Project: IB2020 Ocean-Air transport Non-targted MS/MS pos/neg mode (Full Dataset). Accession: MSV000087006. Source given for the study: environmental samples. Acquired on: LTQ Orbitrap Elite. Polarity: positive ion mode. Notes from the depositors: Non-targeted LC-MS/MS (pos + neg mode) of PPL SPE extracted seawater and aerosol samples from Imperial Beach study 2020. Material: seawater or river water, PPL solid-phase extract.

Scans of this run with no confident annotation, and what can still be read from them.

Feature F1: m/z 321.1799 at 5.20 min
large: 164.0697 [C9H10NO2+],196.0959 [C10H14NO3+],168.1010 [C9H14NO2+],138.0906 [C8H12NO+],152.0698 [C8H10NO2+]. small: 178.0853 [C10H12NO2+],275.1754,150.0905 [C9H12NO+],303.1625,126.0906 [C7H12NO+],184.0960 [C9H14NO3+],289.1508,275.1257 [C16H19O4+ (loss of CH6N2)],257.1516,261.1068,108.0801,285.1454,243.1358,215.1055,229.1209,247.1285,261.1560.
Ion formula C17H25N2O4+; adduct and structure open. A better scan would help confirm this. Estimated probability 0.93.

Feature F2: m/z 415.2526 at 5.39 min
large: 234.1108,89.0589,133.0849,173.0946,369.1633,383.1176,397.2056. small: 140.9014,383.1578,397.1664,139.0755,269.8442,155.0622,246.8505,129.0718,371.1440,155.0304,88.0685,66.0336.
Tentative composition C18H39O10+.

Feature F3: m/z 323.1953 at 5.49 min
large: 126.0905 [C7H12NO+],291.1685 [C16H23N2O3+ (loss of CH4O)],235.1313 [C14H19O3+ (loss of C3H8N2O)],166.0852 [C9H12NO2+]. small: 305.1728,83.0848 [C6H11+],198.1115 [C10H16NO3+],151.0742 [C9H11O2+],217.1209 [C14H17O2+],245.1153 [C15H17O3+ (loss of C2H10N2O)],131.0694 [C6H11O3+],305.1373,117.0540,287.1617,207.1358,105.0326,277.1376,231.0992,189.1263,259.1300,263.1211,203.1049.
Tentative composition C17H27N2O4+. Estimated probability 0.59.

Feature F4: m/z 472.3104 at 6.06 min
large: 129.0902 [C7H13O2+],472.3095 [C21H46NO10+ precursor]. small: 89.0590 [C4H9O2+],454.1818.
Likely formula C21H42O10 ([M+NH4]+, ion C21H46NO10+). A better scan would help confirm this. Estimated probability 0.91.

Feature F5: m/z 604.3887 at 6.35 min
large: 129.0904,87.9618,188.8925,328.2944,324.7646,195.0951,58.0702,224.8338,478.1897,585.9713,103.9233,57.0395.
Ion formula C27H58NO13+; adduct and structure open. A better scan would help confirm this.

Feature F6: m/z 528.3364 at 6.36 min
large: 229.1420 [C12H21O4+]. small: 273.1677 [C14H25O5+],182.1539,317.1955,133.0861,89.0592 [C4H9O2+],212.7795,400.2805,91.1126,315.7847,255.8886,361.2225,98.8559,284.1977,381.8963,332.2229,353.3148,268.2096,69.8917.
Tentative composition C24H50NO11+. A better scan would help confirm this. Estimated probability 0.72.
Structure candidates for C24H46O11 [M+NH4]+, most likely first: CCCCCCCCCCCCOC1OC(COC2OC(CO)C(O)C(O)C2O)C(O)C(O)C1O 0.09 | CCCCCCCCCCC(C)OC1OC(CO)C(OC2OC(CO)C(O)C(O)C2O)C(O)C1O 0.04 | CCCCCCCCCCCCOC1OC(CO)C(O)C(O)C1OC1OC(CO)C(O)C(O)C1O 0.03 | CCCCCCCCCCCCOC1OC(CO)C(OC2OC(CO)C(O)C(O)C2O)C(O)C1O 0.03 | none of these 0.81

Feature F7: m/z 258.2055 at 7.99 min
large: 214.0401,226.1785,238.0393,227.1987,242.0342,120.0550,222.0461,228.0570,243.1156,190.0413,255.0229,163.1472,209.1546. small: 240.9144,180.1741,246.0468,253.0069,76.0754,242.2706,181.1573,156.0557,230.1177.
Ion formula C14H28NO3+; adduct and structure open. A better scan would help confirm this.

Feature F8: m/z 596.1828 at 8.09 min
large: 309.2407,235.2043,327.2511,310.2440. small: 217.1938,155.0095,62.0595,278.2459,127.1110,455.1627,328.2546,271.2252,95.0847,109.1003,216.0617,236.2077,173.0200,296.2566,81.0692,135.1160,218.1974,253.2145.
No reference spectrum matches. No confident formula. Low-mass fragments fit 127.1110 C8H15O+, 109.1003 C8H13+, 95.0847 C7H11+, 62.0595 C2H8NO+.

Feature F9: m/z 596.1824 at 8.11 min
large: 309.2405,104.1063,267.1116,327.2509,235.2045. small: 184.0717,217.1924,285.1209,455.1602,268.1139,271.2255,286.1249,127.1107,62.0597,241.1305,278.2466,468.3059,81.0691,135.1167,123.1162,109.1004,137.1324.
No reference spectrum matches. No confident formula. Low-mass fragments fit 127.1107 C8H15O+, 123.1162 C9H15+, 109.1004 C8H13+, 104.1063 C5H14NO+, 81.0691 C6H9+, 62.0597 C2H8NO+. Often a marker: 104.1063 (choline); isomers are possible.

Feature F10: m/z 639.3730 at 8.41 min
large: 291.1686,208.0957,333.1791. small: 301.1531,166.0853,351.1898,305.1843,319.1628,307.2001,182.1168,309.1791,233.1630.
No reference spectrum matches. Formula candidates: C35H51N4O7+ (100% of fragment height). Low-mass fragments fit 166.0853 C9H12NO2+.

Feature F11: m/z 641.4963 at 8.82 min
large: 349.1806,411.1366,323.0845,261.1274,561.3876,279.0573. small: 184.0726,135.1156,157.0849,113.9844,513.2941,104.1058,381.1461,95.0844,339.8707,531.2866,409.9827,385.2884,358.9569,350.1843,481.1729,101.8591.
Tentative composition C37H69O8+. A better scan would help confirm this.

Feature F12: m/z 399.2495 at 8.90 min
large: 231.0615 [C6H16O7P+],133.0851 [C6H13O3+],89.0590 [C4H9O2+],124.9990 [C2H6O4P+]. small: 169.0251 [C4H10O5P+],71.0849 [C5H11+],85.1005 [C6H13+],187.0355 [C4H12O6P+],399.2532,57.0694 [C4H9+],143.0094 [C2H8O5P+],98.9834 [H4O4P+],213.0513 [C6H14O6P+],111.1160,97.1004,117.0904,381.2394,107.0692,69.0693,99.1160,83.0847,113.1316.
Tentatively 2-[2-(2-dodecoxyethoxy)ethoxy]ethyl dihydrogen phosphate, CCCCCCCCCCCCOCCOCCOCCOP(=O)(O)O or a related isomer (C18H39O7P, [M+H]+). Class: Organic phosphoric acids and derivatives. Estimated probability 0.51.
Structure candidates for C18H39O7P [M+H]+, most likely first: 2-[2-(2-dodecoxyethoxy)ethoxy]ethyl dihydrogen phosphate, CCCCCCCCCCCCOCCOCCOCCOP(=O)(O)O 0.39 | none of these 0.61

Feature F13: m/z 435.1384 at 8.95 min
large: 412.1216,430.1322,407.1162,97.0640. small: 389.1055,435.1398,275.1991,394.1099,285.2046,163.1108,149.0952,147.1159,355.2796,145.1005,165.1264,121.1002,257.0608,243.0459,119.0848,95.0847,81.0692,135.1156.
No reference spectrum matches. No confident formula. Low-mass fragments fit 163.1108 C11H15O+, 149.0952 C10H13O+, 147.1159 C11H15+, 97.0640 C6H9O+.

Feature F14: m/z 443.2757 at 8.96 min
large: 275.0872 [C8H20O8P+],124.9989 [C2H6O4P+],169.0249 [C4H10O5P+],89.0589 [C4H9O2+],133.0850 [C6H13O3+],177.1110 [C8H17O4+],85.1004 [C6H13+],71.0849 [C5H11+]. small: 231.0613 [C6H16O7P+],187.0354 [C4H12O6P+],213.0509 [C6H14O6P+],57.0693 [C4H9+],257.0769 [C8H18O7P+],98.9834 [H4O4P+],228.2312,143.0094 [C2H8O5P+],111.1161,97.1004,107.0693,99.1158,420.1298,69.0693.
Tentatively CCCCCCCCCCCCOCCOCCOCCOCCOP(=O)(O)O or a related isomer (C20H43O8P, [M+H]+). Class: Organic phosphoric acids and derivatives. Estimated probability 0.65.
Structure candidates for C20H43O8P [M+H]+, most likely first: CCCCCCCCCCCCOCCOCCOCCOCCOP(=O)(O)O 0.65 | none of these 0.35

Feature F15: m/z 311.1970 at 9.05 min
large: 98.9834 [H4O4P+],71.0849 [C5H11+],143.0095 [C2H8O5P+],85.1005 [C6H13+],279.2303,57.0700 [C4H9+],261.2199,95.0847 [C7H11+],139.1108 [C9H15O+],293.2103,81.0692 [C6H9+]. small: 147.1160 [C11H15+],121.1003 [C9H13+],109.1004 [C8H13+],99.0796 [C6H11O+],243.2097,123.1161 [C9H15+],135.1159 [C10H15+],97.1005 [C7H13+],251.2357,149.1316 [C11H17+],165.1264 [C11H17O+].
Likely formula C14H31O5P ([M+H]+, ion C14H32O5P+). A better scan would help confirm this. Estimated probability 0.85.
